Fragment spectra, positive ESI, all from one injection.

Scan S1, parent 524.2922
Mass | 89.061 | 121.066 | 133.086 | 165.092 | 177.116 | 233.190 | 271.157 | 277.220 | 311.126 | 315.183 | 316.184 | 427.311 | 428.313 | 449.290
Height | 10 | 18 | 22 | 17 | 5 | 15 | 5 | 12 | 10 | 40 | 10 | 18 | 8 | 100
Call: C24H46NO9S+; most likely C24H42O9S as [M+NH4]+. No structure assigned. Observed at 366 s.

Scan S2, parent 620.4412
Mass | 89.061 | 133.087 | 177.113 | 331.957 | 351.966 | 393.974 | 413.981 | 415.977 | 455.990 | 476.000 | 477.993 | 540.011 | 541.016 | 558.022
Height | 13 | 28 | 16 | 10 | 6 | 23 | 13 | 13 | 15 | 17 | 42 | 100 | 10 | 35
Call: Low-mass fragments fit 89.061 C4H9O2+. No confident formula. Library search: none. Observed at 368 s.

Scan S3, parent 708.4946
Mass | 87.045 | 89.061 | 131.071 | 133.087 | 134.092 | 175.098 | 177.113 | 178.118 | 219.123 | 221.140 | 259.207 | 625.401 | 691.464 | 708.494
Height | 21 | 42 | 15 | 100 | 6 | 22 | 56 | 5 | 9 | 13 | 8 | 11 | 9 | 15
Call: Low-mass fragments fit 131.071 C6H11O3+. No confident formula. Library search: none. Observed at 368 s.

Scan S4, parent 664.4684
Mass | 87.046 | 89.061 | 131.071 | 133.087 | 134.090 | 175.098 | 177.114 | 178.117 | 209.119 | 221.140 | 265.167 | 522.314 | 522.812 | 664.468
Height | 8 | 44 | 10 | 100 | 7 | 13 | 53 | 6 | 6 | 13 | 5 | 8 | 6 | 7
ann | - | C4H9O2+ | C6H11O3+ | - | - | - | - | - | C12H17O3+ | C10H21O5+ | C12H25O6+ | - | - | C34H66NO11+ (precursor)
Call: Ion formula probably C34H66NO11+. Confidence 0.69. Observed at 370 s.
Possible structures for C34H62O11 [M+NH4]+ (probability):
- Oxtoxynol-10, CC(C)(C)CC(C)(C)c1ccc(OCCOCCOCCOCCOCCOCCOCCOCCOCCOCCO)cc1: 0.35
- CCCCCCCCc1ccc(OCCOCCOCCOCCOCCOCCOCCOCCOCCOCCO)cc1: 0.08
- CCCCCCCCc1ccccc1OCCOCCOCCOCCOCCOCCOCCOCCOCCOCCO: 0.06
- CC(C)(C)c1ccc(OCCOCCOCCOCCOCCOCCOCCOCCOCCOCCO)c(C(C)(C)C)c1: 0.06
- CCCCCC(C)(C)c1ccc(OCCOCCOCCOCCOCCOCCOCCOCCOCCOCCO)cc1: 0.05
- none of these: 0.40

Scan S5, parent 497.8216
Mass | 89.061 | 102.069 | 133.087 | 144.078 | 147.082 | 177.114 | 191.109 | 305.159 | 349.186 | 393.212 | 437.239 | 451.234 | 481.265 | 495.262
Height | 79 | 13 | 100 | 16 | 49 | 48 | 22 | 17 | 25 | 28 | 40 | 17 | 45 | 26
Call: Low-mass fragments fit 89.061 C4H9O2+. Often a marker: 89.061 (polyethylene glycol unit); isomers are possible. No confident formula. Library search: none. Observed at 373 s.

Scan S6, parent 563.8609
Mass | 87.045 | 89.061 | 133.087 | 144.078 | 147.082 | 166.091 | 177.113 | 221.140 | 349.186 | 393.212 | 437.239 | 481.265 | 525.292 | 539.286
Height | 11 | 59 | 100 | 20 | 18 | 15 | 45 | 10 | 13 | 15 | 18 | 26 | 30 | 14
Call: Low-mass fragments fit 89.061 C4H9O2+, 87.045 C4H7O2+. Often a marker: 89.061 (polyethylene glycol unit); isomers are possible. No confident formula. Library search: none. Observed at 374 s.

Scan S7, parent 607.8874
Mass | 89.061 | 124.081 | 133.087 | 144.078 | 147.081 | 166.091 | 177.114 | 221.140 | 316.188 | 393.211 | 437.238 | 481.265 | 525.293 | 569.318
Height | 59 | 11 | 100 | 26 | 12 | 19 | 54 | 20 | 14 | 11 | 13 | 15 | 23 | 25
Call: No confident formula. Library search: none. Observed at 374 s.

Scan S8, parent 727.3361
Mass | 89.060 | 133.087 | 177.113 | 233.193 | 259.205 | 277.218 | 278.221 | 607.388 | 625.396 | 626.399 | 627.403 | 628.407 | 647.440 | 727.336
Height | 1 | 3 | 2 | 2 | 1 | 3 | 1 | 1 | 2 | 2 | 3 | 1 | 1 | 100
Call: Low-mass fragments fit 89.060 C4H9O2+. Often a marker: 89.060 (polyethylene glycol unit); isomers are possible. No confident formula. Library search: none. Observed at 376 s.

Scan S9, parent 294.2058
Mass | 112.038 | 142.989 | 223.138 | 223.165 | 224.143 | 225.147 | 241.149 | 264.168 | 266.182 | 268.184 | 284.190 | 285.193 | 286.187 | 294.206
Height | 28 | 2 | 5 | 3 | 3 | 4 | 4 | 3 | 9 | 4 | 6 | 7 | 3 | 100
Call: Likely N-Dodecanoyl-N-methylglycine, CCCCCCCCCCCC(=O)N(C)CC(=O)O or a close isomer (C15H29NO3, [M+Na]+). Observed at 377 s.

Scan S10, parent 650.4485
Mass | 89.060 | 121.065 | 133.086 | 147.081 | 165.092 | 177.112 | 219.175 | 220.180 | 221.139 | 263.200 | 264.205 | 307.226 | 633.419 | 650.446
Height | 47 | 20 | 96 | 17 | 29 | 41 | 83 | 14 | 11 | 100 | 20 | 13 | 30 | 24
ann | C4H9O2+ | C8H9O+ | - | C10H11O+ | C10H13O2+ | - | C15H23O+ | - | C10H21O5+ | C17H27O2+ | - | C19H31O3+ | - | C33H64NO11+ (precursor)
Call: [M+NH4]+ of C33H60O11; a weak lead is CCCCCCCCOc1ccc(COCCOCCOCCOCCOCCOCCOCCOCCOCCO)cc1 or something close to it. Likely class: Benzene and substituted derivatives. Confidence 0.51. Observed at 385 s.

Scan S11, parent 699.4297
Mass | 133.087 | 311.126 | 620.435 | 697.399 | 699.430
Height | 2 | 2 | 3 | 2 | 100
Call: The ion is C35H64NaO12+. Another ion of the same compound would help confirm this. Observed at 390 s.

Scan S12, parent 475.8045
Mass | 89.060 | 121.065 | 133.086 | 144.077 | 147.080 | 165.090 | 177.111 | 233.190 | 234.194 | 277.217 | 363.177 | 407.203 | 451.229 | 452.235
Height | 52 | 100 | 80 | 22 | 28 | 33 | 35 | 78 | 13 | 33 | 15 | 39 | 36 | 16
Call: Low-mass fragments fit 144.077 C5H10N3O2+, 89.060 C4H9O2+. Often a marker: 89.060 (polyethylene glycol unit); isomers are possible. No confident formula. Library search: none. Observed at 393 s.

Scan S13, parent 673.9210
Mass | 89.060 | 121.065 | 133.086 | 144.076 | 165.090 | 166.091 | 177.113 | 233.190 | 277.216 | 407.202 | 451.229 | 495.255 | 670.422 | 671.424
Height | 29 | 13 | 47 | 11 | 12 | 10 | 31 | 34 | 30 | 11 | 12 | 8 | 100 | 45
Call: Low-mass fragments fit 89.060 C4H9O2+. Often a marker: 89.060 (polyethylene glycol unit); isomers are possible. No confident formula. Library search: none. Observed at 393 s.

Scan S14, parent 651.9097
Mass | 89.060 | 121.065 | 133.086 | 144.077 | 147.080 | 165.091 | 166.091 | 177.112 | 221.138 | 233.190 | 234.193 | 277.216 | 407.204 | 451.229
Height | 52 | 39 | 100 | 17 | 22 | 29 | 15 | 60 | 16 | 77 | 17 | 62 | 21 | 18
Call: Low-mass fragments fit 144.077 C5H10N3O2+, 89.060 C4H9O2+. Often a marker: 89.060 (polyethylene glycol unit); isomers are possible. No confident formula. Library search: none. Observed at 394 s.

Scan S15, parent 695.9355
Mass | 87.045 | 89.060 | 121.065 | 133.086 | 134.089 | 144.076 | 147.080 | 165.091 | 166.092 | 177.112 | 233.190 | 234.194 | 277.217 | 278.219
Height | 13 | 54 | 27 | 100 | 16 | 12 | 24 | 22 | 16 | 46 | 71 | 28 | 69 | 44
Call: Low-mass fragments fit 89.060 C4H9O2+, 87.045 C4H7O2+. Often a marker: 89.060 (polyethylene glycol unit); isomers are possible. No confident formula. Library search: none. Observed at 394 s.

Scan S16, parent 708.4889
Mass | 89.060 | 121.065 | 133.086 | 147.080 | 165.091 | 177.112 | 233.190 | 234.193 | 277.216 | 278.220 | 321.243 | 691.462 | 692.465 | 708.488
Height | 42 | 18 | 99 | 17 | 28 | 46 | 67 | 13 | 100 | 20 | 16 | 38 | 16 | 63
ann | C4H9O2+ | C8H9O+ | - | C10H11O+ | C10H13O2+ | - | C16H25O+ | - | C18H29O2+ | - | C20H33O3+ | C36H67O12+ (loss of NH3) | - | C36H70NO12+ (precursor)
Call: C36H70NO12+; most likely C36H66O12 as [M+NH4]+. No structure assigned. Confidence 0.88. Observed at 395 s.
Possible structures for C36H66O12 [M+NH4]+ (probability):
- Octoxynol-11, CC(C)(C)CC(C)(C)c1ccc(OCCOCCOCCOCCOCCOCCOCCOCCOCCOCCOCCO)cc1: 0.41
- CCCCCCCCc1ccc(OCCOCCOCCOCCOCCOCCOCCOCCOCCOCCOCCO)cc1: 0.20
- none of these: 0.39

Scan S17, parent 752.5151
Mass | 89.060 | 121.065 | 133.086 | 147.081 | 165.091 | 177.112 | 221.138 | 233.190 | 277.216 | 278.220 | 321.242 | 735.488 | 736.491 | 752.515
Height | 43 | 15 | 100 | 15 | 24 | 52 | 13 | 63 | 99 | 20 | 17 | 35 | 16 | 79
ann | C4H9O2+ | C8H9O+ | - | C10H11O+ | C10H13O2+ | - | C10H21O5+ | C16H25O+ | C18H29O2+ | - | C20H33O3+ | C38H71O13+ (loss of NH3) | - | C38H74NO13+ (precursor)
Call: [M+NH4]+ of C38H70O13; a weak lead is CC(C)(C)CC(C)(C)c1ccc(OCCOCCOCCOCCOCCOCCOCCOCCOCCOCCOCCOCCO)cc1 or something close to it. Confidence 0.52. Observed at 395 s.
Possible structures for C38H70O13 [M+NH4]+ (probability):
- CC(C)(C)CC(C)(C)c1ccc(OCCOCCOCCOCCOCCOCCOCCOCCOCCOCCOCCOCCO)cc1: 0.30
- CCCCCCCCc1ccc(OCCOCCOCCOCCOCCOCCOCCOCCOCCOCCOCCOCCO)cc1: 0.12
- none of these: 0.58

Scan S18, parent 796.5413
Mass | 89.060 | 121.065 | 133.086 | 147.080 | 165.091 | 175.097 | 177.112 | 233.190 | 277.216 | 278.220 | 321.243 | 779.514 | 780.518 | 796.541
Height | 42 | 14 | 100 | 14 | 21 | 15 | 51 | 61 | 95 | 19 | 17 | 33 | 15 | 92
ann | C4H9O2+ | C8H9O+ | - | C10H11O+ | C10H13O2+ | C8H15O4+ | - | C16H25O+ | C18H29O2+ | - | C20H33O3+ | C40H75O14+ (loss of NH3) | - | C40H78NO14+ (precursor)
Call: [M+NH4]+ of C40H74O14; a weak lead is Triton X-100.13, CC(C)(C)CC(C)(C)c1ccc(OCCOCCOCCOCCOCCOCCOCCOCCOCCOCCOCCOCCOCCO)cc1 or something close to it. Likely class: Benzene and substituted derivatives. Confidence 0.52. Observed at 395 s.
Possible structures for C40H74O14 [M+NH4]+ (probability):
- Triton X-100.13, CC(C)(C)CC(C)(C)c1ccc(OCCOCCOCCOCCOCCOCCOCCOCCOCCOCCOCCOCCOCCO)cc1: 0.33
- CCCCCCCCc1ccc(OCCOCCOCCOCCOCCOCCOCCOCCOCCOCCOCCOCCOCCO)cc1: 0.11
- none of these: 0.56

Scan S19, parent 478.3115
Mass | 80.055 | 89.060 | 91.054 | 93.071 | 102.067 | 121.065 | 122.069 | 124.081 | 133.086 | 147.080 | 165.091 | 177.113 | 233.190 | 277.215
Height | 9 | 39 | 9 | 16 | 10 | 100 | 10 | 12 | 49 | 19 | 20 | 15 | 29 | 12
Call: Low-mass fragments fit 93.071 C7H9+, 91.054 C7H7+, 89.060 C4H9O2+. Often a marker: 89.060 (polyethylene glycol unit); isomers are possible. No confident formula. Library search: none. Observed at 396 s.

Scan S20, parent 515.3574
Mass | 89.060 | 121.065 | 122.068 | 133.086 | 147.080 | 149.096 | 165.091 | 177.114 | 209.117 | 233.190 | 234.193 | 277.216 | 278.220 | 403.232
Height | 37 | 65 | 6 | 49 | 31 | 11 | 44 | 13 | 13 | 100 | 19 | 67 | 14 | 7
ann | - | C8H9O+ | - | - | C10H11O+ | C10H13O+ | C10H13O2+ | - | C12H17O3+ | C16H25O+ | - | C18H29O2+ | - | C20H35O8+ (loss of C8H16)
Call: Tentatively CC(C)(C)CC(C)(C)c1ccc(OCCOCCOCCOCCOCCOCCOCCO)cc1 (C28H50O8, [M+H]+). Likely class: Benzene and substituted derivatives. Confidence 0.65. Observed at 398 s.
Possible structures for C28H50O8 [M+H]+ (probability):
- CC(C)(C)CC(C)(C)c1ccc(OCCOCCOCCOCCOCCOCCOCCO)cc1: 0.65
- CCCCCCCCc1ccc(OCCOCCOCCOCCOCCOCCOCCO)cc1: 0.03
- none of these: 0.32

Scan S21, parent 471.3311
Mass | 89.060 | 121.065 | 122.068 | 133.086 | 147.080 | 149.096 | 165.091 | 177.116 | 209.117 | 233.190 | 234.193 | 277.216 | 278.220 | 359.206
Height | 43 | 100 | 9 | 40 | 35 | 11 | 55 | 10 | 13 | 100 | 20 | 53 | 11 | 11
ann | - | C8H9O+ | - | - | C10H11O+ | C10H13O+ | C10H13O2+ | - | C12H17O3+ | C16H25O+ | - | C18H29O2+ (loss of C8H18O5) | - | C18H31O7+ (loss of C8H16)
Call: Tentatively CC(C)(C)CC(C)(C)c1ccc(OCCOCCOCCOCCOCCOCCO)cc1 (C26H46O7, [M+H]+). Likely class: Benzene and substituted derivatives. Confidence 0.64. Observed at 400 s.
Possible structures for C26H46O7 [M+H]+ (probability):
- CC(C)(C)CC(C)(C)c1ccc(OCCOCCOCCOCCOCCOCCO)cc1: 0.64
- none of these: 0.36

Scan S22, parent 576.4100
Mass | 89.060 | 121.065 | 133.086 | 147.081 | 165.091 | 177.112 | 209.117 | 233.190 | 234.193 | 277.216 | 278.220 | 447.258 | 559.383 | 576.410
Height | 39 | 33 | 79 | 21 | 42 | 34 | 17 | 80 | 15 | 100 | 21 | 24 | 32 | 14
ann | C4H9O2+ | C8H9O+ | - | C10H11O+ | C10H13O2+ | - | C12H17O3+ | C16H25O+ | - | C18H29O2+ | - | C22H39O9+ (loss of C8H19N) | C30H55O9+ (loss of NH3) | C30H58NO9+ (precursor)
Call: Tentatively Anapoe-X-114, CC(C)(C)CC(C)(C)c1ccc(OCCOCCOCCOCCOCCOCCOCCOCCO)cc1 (C30H54O9, [M+NH4]+). Likely class: Benzene and substituted derivatives. Confidence 0.59. Observed at 400 s.
Possible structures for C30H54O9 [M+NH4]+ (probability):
- Anapoe-X-114, CC(C)(C)CC(C)(C)c1ccc(OCCOCCOCCOCCOCCOCCOCCOCCO)cc1: 0.59
- none of these: 0.41

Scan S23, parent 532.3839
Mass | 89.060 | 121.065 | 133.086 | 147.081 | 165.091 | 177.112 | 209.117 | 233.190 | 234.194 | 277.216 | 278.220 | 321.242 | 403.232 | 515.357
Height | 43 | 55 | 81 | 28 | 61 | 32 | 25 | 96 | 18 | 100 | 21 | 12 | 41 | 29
ann | - | C8H9O+ | - | C10H11O+ | C10H13O2+ | - | C12H17O3+ | C16H25O+ from *CCOc1ccc(C(C)(C)CC(C)(C)C)cc1 | - | C18H29O2+ from *CCOCCOc1ccc(C(C)(C)CC(C)(C)C)cc1 | - | - | C20H35O8+ from *c1ccc(OCCOCCOCCOCCOCCOCCOCCO)cc1 | C28H51O8+ (loss of NH3)
Call: [M+NH4]+ of C28H50O8, probably CC(C)(C)CC(C)(C)c1ccc(OCCOCCOCCOCCOCCOCCOCCO)cc1. Likely class: Benzene and substituted derivatives. Confidence 0.76. Observed at 401 s.
Possible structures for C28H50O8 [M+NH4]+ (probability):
- CC(C)(C)CC(C)(C)c1ccc(OCCOCCOCCOCCOCCOCCOCCO)cc1: 0.76
- none of these: 0.24

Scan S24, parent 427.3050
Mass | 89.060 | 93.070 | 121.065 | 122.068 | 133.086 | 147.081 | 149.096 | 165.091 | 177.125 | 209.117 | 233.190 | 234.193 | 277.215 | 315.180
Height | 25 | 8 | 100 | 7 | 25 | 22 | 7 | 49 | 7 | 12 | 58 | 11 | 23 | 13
ann | - | C7H9+ | C8H9O+ | - | - | C10H11O+ | C10H13O+ | C10H13O2+ | - | C12H17O3+ | C16H25O+ (loss of C8H18O5) | - | - | C16H27O6+ (loss of C8H16)
Call: Tentatively CC(C)(C)CC(C)(C)c1ccc(OCCOCCOCCOCCOCCO)cc1 (C24H42O6, [M+H]+). Likely class: Benzene and substituted derivatives. Confidence 0.65. Observed at 403 s.
Possible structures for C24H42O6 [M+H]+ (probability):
- CC(C)(C)CC(C)(C)c1ccc(OCCOCCOCCOCCOCCO)cc1: 0.65
- CCCCCC(C)(C)c1ccc(OCCOCCOCCOCCOCCO)cc1: 0.04
- none of these: 0.31

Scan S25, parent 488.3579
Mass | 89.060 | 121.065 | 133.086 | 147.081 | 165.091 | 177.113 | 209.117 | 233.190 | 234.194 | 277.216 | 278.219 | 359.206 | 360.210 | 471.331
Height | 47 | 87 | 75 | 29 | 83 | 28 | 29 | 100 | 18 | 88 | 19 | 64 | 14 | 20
ann | - | C8H9O+ | - | C10H11O+ | C10H13O2+ | - | C12H17O3+ | C16H25O+ from *CCOc1ccc(C(C)(C)CC(C)(C)C)cc1 | - | - | - | - | - | C26H47O7+ (loss of NH3)
Call: [M+NH4]+ of C26H46O7, probably CC(C)(C)CC(C)(C)c1ccc(OCCOCCOCCOCCOCCOCCO)cc1. Likely class: Benzene and substituted derivatives. Confidence 0.71. Observed at 403 s.
Possible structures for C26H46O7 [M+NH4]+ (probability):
- CC(C)(C)CC(C)(C)c1ccc(OCCOCCOCCOCCOCCOCCO)cc1: 0.71
- none of these: 0.29

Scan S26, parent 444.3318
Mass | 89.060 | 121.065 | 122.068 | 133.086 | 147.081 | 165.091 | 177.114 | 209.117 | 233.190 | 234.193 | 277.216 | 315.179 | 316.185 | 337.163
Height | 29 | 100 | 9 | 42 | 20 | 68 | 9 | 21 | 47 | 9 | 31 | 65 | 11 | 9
ann | - | C8H9O+ | - | - | C10H11O+ | C10H13O2+ | - | - | C16H25O+ | - | - | - | - | -
Call: Tentatively CC(C)(C)CC(C)(C)c1ccc(OCCOCCOCCOCCOCCO)cc1 (C24H42O6, [M+NH4]+). Likely class: Benzene and substituted derivatives. Confidence 0.68. Observed at 405 s.
Possible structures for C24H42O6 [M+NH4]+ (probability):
- CC(C)(C)CC(C)(C)c1ccc(OCCOCCOCCOCCOCCO)cc1: 0.68
- CCCCCC(C)(C)c1ccc(OCCOCCOCCOCCOCCO)cc1: 0.04
- none of these: 0.28

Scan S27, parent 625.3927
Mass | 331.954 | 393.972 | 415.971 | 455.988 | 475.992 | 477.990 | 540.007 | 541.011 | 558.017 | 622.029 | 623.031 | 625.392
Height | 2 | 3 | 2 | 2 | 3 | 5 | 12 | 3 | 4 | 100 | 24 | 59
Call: The ion is C32H58NaO10+. Another ion of the same compound would help confirm this. Some main peaks are unassigned, so the spectrum may be mixed. Observed at 411 s.

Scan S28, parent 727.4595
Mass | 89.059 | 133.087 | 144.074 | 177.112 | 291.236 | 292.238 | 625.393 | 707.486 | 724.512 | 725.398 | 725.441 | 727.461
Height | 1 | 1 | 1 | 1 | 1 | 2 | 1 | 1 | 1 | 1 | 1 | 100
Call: Ion formula probably C37H68NaO12+. A better scan would help confirm this. Observed at 413 s.

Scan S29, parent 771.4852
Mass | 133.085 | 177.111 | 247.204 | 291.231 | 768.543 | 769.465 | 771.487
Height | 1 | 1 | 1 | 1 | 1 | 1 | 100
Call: Ion formula probably C39H72NaO13+. Another ion of the same compound would help confirm this. Observed at 413 s.

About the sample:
Organism: Homo sapiens
Mass spectrometer: maXis
Preparation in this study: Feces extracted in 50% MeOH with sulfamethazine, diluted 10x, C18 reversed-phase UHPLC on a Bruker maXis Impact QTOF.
Extract: 50% methanol
Material: feces
Treatment: with buffer
Clinical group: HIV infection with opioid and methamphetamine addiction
Method: C18 RP-UHPLC, Bruker maXis Impact
Project: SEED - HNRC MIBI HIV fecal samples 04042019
